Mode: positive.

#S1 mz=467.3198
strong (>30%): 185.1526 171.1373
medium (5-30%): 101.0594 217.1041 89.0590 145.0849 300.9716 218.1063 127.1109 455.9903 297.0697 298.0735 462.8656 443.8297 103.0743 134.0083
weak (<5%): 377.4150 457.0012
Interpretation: Formula candidates: C23H47O9+, score 0.64. The first would be C23H46O9 as [M+H]+. If C23H47O9+: main product ions: 185.1526 C11H21O2+, 171.1373 C10H19O2+, 145.0849 C7H13O3+, 127.1109 C8H15O+, 103.0743 C5H11O2+, 101.0594 C5H9O2+, 89.0590 C4H9O2+. Retention time: 510 s.

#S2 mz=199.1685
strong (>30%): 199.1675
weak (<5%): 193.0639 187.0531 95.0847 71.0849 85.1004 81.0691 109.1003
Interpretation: C12H23O2+; most likely C12H22O2 as [M+H]+. No structure assigned. Estimated probability 0.96. Retention time: 515 s.
Peaks: 199.1675 C12H23O2+ (precursor); 109.1003 C8H13+ (loss of C4H10O2); 95.0847 C7H11+; 85.1004 C6H13+; 81.0691 C6H9+; 71.0849 C5H11+
Candidates for C12H22O2 [M+H]+, with the chance of each: 3-Oxododecanal, CCCCCCCCCC(=O)CC=O (0.33); other (0.67)

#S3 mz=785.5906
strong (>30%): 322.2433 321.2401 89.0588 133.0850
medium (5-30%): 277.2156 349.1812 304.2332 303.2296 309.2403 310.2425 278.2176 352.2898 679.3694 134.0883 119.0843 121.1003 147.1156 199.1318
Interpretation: Ion formula C48H81O8+; adduct and structure open. This scan alone may not settle the call. Estimated probability 0.96. Retention time: 531 s.
Peaks: 321.2401 C20H33O3+; 309.2403 C19H33O3+; 303.2296 C20H31O2+; 199.1318 C11H19O3+; 147.1156 C11H15+; 121.1003 C9H13+; 119.0843 C9H11+

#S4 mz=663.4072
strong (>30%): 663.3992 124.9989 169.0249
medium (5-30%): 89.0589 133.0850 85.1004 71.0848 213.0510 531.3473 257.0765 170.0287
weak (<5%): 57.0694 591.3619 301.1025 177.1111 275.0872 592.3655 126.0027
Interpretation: Formula candidates: C32H60ClN4O8+, score 0.09. Low-mass fragments fit 133.0850 C6H13O3+, 89.0589 C4H9O2+, 85.1004 C6H13+, 71.0848 C5H11+, 57.0694 C4H9+. Often a marker: 133.0850 (polyethylene glycol unit), 89.0589 (polyethylene glycol unit); isomers are possible. Retention time: 556 s.

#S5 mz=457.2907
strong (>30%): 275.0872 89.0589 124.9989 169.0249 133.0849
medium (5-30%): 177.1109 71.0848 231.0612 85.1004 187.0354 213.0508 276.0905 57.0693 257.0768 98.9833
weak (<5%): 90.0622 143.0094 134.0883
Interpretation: [M+H]+ of C21H45O8P; a weak lead is CCCCCCCCCCCCCOCCOCCOCCOCCOP(=O)(O)O or something close to it. Likely class: Organic phosphoric acids and derivatives. Estimated probability 0.51. Retention time: 597 s.
Peaks: 275.0872 C8H20O8P+; 257.0768 C8H18O7P+; 231.0612 C6H16O7P+; 213.0508 C6H14O6P+; 187.0354 C4H12O6P+; 177.1109 C8H17O4+; 169.0249 C4H10O5P+; 133.0849 C6H13O3+; 124.9989 C2H6O4P+; 98.9833 H4O4P+; 89.0589 C4H9O2+; 85.1004 C6H13+; 71.0848 C5H11+; 57.0693 C4H9+
Candidates for C21H45O8P [M+H]+, with the chance of each: CCCCCCCCCCCCCOCCOCCOCCOCCOP(=O)(O)O (0.32); CC(C)CCCCCCCCCCOCCOCCOCCOCCOP(=O)(O)O (in silico) (0.03); other (0.65)

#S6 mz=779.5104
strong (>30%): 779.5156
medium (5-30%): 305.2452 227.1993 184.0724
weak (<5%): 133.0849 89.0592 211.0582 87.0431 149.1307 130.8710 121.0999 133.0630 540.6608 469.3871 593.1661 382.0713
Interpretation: Low-mass fragments fit 133.0849 C6H13O3+, 121.0999 C9H13+, 89.0592 C4H9O2+, 87.0431 C4H7O2+. Often a marker: 133.0849 (polyethylene glycol unit), 89.0592 (polyethylene glycol unit); isomers are possible. Retention time: 617 s.

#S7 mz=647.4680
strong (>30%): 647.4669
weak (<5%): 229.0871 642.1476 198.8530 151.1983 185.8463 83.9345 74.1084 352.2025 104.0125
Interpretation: Ion formula C33H68NaO10+; adduct and structure open. This ion alone may not settle the call. Retention time: 624 s.

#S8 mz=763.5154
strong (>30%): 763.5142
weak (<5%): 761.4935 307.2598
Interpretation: Ion formula C38H76NaO13+; adduct and structure open. This ion alone may not settle the call. Retention time: 646 s.

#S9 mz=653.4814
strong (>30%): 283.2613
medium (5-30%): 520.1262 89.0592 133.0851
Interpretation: Tentative composition C37H66NO8+. The selected precursor is its M+1 isotope peak. Estimated probability 0.57. Retention time: 648 s.

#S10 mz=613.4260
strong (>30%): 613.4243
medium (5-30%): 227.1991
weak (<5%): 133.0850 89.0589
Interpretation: C32H62NaO9+; most likely C32H62O9 as [M+Na]+. No structure assigned. Likely class: Fatty Acyls. This ion alone may not settle the call. Estimated probability 0.89. Retention time: 653 s.
Peaks: 613.4243 C32H62NaO9+ (precursor); 227.1991 C14H27O2+

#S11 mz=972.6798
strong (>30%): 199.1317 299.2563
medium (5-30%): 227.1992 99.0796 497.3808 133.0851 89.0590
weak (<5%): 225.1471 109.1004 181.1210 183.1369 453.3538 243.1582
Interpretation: Low-mass fragments fit 133.0851 C6H13O3+, 99.0796 C6H11O+, 89.0590 C4H9O2+. Retention time: 658 s.

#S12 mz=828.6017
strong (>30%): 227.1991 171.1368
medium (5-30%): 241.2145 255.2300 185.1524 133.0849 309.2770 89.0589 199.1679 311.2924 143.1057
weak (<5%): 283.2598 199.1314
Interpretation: [M+NH4]+ of C42H82O14; probably CCCCCCCCCCCC(=O)OCCOCCOCCOCCOCCOCCOCCOCCOCCOCCOCCOC(=O)CCCCCCC or a near isomer. Estimated probability 0.72. Retention time: 663 s.
Peaks: 311.2924 C20H39O2+; 309.2770 C20H37O2+; 255.2300 C16H31O2+; 241.2145 C15H29O2+; 227.1991 C14H27O2+; 199.1679 C12H23O2+; 185.1524 C11H21O2+; 171.1368 C10H19O2+; 143.1057 C8H15O2+; 133.0849 C6H13O3+; 89.0589 C4H9O2+
Candidates for C42H82O14 [M+NH4]+, with the chance of each: CCCCCCCCCCCC(=O)OCCOCCOCCOCCOCCOCCOCCOCCOCCOCCOCCOC(=O)CCCCCCC (0.72); other (0.28)

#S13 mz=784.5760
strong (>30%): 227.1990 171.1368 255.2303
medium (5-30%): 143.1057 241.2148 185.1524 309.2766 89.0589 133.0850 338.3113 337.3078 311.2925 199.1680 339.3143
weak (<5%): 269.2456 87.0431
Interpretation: Tentative composition C40H82NO13+. Estimated probability 0.58. Retention time: 665 s.
Peaks: 337.3078 C22H41O2+; 311.2925 C20H39O2+; 309.2766 C20H37O2+; 269.2456 C17H33O2+; 255.2303 C16H31O2+; 241.2148 C15H29O2+; 227.1990 C14H27O2+; 199.1680 C12H23O2+; 185.1524 C11H21O2+; 171.1368 C10H19O2+; 143.1057 C8H15O2+; 133.0850 C6H13O3+; 89.0589 C4H9O2+

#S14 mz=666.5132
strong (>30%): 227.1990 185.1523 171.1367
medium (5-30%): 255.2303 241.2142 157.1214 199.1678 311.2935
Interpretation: [M+NH4]+ of C35H68O10; a weak lead is CCCCCCCCCCCC(=O)OCCOCCOCCOCCOCCOCCOCCOC(=O)CCCCCCCC or something close to it. Likely class: Fatty Acyls. Estimated probability 0.52. Retention time: 679 s.
Peaks: 255.2303 C16H31O2+; 241.2142 C15H29O2+; 227.1990 C14H27O2+; 199.1678 C12H23O2+; 185.1523 C11H21O2+; 171.1367 C10H19O2+; 157.1214 C9H17O2+
Candidates for C35H68O10 [M+NH4]+, with the chance of each: CCCCCCCCCCCC(=O)OCCOCCOCCOCCOCCOCCOCCOC(=O)CCCCCCCC (0.37); other (0.63)

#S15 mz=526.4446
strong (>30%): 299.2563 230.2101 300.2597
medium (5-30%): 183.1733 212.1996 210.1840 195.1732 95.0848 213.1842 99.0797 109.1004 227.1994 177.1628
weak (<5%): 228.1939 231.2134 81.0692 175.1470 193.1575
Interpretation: Tentative composition C31H60NO5+. Estimated probability 0.79. Retention time: 692 s.
Peaks: 299.2563 C18H35O3+; 230.2101 C13H28NO2+; 228.1939 C13H26NO2+; 227.1994 C14H27O2+; 213.1842 C13H25O2+; 212.1996 C13H26NO+; 210.1840 C13H24NO+; 195.1732 C13H23O+; 183.1733 C12H23O+; 177.1628 C13H21+; 109.1004 C8H13+; 99.0797 C6H11O+; 95.0848 C7H11+; 81.0692 C6H9+

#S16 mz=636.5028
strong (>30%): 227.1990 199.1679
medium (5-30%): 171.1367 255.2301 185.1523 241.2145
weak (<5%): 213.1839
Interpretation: [M+NH4]+ of C34H66O9; probably CCCCCCCCCCCC(=O)OCCOCCOCCOCCOCCOCCOC(=O)CCCCCCCCC or a near isomer. Estimated probability 0.71. Retention time: 693 s.
Peaks: 255.2301 C16H31O2+; 241.2145 C15H29O2+; 227.1990 C14H27O2+; 213.1839 C13H25O2+; 199.1679 C12H23O2+; 185.1523 C11H21O2+; 171.1367 C10H19O2+
Candidates for C34H66O9 [M+NH4]+, with the chance of each: CCCCCCCCCCCC(=O)OCCOCCOCCOCCOCCOCCOC(=O)CCCCCCCCC (0.71); other (0.29)

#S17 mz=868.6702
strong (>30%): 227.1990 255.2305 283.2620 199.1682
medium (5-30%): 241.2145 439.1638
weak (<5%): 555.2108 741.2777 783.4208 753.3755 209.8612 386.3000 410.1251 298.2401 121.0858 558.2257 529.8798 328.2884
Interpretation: C46H94NO13+; most likely C46H90O13 as [M+NH4]+. No structure assigned. Estimated probability 0.87. Retention time: 753 s.
Peaks: 283.2620 C18H35O2+; 255.2305 C16H31O2+; 241.2145 C15H29O2+; 227.1990 C14H27O2+; 199.1682 C12H23O2+
Candidates for C46H90O13 [M+NH4]+, with the chance of each: CCCCCCCCCCCCCC(=O)OCCOCCOCCOCCOCCOCCOCCOCCOCCOCCOC(=O)CCCCCCCCCCC (in silico) (0.22); other (0.78)

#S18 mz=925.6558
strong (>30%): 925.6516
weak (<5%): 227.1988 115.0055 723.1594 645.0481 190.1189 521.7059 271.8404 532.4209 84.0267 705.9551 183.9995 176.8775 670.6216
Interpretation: Tentative composition C60H85N4O4+. This ion alone may not settle the call. Retention time: 760 s.

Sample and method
Source given for the study: environmental samples
Mass spectrometer: LTQ Orbitrap Elite
Material: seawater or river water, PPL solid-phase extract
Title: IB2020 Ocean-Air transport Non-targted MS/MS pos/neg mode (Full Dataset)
